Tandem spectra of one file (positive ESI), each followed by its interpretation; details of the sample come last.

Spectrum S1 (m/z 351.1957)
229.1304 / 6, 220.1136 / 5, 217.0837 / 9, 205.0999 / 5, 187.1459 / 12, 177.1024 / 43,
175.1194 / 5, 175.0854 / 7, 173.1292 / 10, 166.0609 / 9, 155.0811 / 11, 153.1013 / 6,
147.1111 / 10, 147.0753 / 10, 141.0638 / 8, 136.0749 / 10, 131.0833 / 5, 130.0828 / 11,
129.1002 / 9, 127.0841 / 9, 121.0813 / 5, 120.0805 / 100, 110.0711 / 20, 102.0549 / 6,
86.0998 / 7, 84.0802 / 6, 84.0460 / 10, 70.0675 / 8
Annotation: Fragments with one fitting formula: 147.0753 C5H11N2O3+, 102.0549 C4H8NO2+, 84.0802 C5H10N+, 84.0460 C4H6NO+. RT = 1.1 min

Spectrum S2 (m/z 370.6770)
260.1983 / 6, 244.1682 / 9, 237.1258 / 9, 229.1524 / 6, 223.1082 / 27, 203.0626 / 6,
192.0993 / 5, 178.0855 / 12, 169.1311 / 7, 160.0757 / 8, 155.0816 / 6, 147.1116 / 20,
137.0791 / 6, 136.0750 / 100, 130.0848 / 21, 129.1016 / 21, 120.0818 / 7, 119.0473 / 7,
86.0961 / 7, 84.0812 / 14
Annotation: Fragments with one fitting formula: 147.1116 C6H15N2O2+, 86.0961 C5H12N+, 84.0812 C5H10N+. RT = 2.1 min

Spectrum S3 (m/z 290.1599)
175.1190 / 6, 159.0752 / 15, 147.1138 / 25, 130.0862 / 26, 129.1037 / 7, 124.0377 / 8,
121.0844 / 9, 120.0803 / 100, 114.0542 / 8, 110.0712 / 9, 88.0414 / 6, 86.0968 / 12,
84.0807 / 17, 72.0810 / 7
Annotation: Fragments with one fitting formula: 86.0968 C5H12N+, 84.0807 C5H10N+, 72.0810 C4H10N+. RT = 2.1 min

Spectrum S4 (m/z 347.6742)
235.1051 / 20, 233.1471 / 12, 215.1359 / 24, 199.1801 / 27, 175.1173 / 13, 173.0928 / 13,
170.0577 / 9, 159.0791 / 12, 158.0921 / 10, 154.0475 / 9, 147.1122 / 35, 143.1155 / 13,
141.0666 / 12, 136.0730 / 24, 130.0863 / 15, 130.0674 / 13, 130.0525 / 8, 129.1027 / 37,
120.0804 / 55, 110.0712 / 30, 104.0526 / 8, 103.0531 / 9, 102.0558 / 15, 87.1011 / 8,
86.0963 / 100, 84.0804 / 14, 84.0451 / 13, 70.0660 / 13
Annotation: Fragments with one fitting formula: 102.0558 C4H8NO2+, 86.0963 C5H12N+, 84.0804 C5H10N+, 84.0451 C4H6NO+, 70.0660 C4H8N+. RT = 2.4 min

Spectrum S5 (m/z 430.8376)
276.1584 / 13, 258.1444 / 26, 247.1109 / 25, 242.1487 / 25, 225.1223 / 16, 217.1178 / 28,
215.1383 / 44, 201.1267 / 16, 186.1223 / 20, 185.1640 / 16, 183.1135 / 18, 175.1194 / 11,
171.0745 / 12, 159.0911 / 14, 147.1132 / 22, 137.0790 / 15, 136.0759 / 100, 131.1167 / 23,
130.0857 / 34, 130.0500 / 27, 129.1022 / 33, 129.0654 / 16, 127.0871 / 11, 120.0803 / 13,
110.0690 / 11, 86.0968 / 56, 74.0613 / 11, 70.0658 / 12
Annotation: Fragments with one fitting formula: 86.0968 C5H12N+, 74.0613 C3H8NO+, 70.0658 C4H8N+. RT = 2.4 min

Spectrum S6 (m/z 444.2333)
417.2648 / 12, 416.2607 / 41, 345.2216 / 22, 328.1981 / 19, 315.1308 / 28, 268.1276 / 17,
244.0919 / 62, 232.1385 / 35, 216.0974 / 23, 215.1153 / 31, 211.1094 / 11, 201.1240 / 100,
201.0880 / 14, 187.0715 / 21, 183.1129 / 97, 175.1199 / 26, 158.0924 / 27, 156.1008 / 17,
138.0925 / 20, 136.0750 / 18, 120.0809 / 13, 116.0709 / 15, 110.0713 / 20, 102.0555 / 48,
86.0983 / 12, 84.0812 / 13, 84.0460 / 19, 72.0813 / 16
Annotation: Fragments with one fitting formula: 116.0709 C5H10NO2+, 102.0555 C4H8NO2+, 86.0983 C5H12N+, 84.0812 C5H10N+, 84.0460 C4H6NO+, 72.0813 C4H10N+. RT = 2.5 min

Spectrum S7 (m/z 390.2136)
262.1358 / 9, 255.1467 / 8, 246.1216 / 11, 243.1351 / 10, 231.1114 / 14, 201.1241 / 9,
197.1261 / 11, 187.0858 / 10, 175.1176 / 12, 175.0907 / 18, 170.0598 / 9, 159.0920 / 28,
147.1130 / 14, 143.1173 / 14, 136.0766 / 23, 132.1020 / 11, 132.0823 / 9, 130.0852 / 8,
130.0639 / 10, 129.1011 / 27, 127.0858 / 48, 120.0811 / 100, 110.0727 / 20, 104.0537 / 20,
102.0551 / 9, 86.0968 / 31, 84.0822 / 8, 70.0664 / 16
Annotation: Fragments with one fitting formula: 102.0551 C4H8NO2+, 86.0968 C5H12N+, 84.0822 C5H10N+, 70.0664 C4H8N+. RT = 2.9 min

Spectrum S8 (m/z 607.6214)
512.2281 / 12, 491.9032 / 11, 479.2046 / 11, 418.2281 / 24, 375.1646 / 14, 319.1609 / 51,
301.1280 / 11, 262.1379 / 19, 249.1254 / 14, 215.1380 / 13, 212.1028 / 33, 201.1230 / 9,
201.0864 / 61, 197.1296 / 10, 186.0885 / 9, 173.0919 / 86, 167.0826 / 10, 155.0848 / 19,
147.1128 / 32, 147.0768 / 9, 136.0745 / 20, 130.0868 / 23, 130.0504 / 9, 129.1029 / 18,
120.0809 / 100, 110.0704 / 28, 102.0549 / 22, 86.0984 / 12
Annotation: Fragments with one fitting formula: 102.0549 C4H8NO2+. RT = 3.1 min

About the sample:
Organism or sample type: Mus musculus
Acquired on: impact
Method: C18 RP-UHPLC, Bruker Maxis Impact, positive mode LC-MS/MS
